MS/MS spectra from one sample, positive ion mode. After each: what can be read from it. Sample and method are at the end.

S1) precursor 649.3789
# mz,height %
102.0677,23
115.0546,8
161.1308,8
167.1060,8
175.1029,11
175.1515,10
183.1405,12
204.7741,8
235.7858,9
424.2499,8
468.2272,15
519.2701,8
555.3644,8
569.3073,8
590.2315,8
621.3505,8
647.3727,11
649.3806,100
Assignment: Low-mass fragments fit 115.0546 C9H7+. No formula scored well. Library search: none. Elutes at 282 s.

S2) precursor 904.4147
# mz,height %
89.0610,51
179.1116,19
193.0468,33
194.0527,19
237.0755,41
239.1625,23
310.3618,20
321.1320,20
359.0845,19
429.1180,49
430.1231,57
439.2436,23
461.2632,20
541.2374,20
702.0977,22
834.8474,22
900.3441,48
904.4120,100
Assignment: No formula scored well. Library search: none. Elutes at 271 s.

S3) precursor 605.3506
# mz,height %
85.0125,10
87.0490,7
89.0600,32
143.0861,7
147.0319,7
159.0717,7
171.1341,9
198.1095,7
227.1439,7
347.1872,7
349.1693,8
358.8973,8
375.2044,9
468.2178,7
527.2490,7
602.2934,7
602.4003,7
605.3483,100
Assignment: Low-mass fragments fit 143.0861 C11H11+, 89.0600 C4H9O2+. No formula scored well. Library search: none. Elutes at 280 s.

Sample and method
Source: Homo sapiens
Instrument: maXis impact HD
Method: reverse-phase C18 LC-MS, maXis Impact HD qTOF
Material: stool (fecal swab)
Extract: 90% ethanol-water
Study: American Gut Phase 1 - Metabolomics
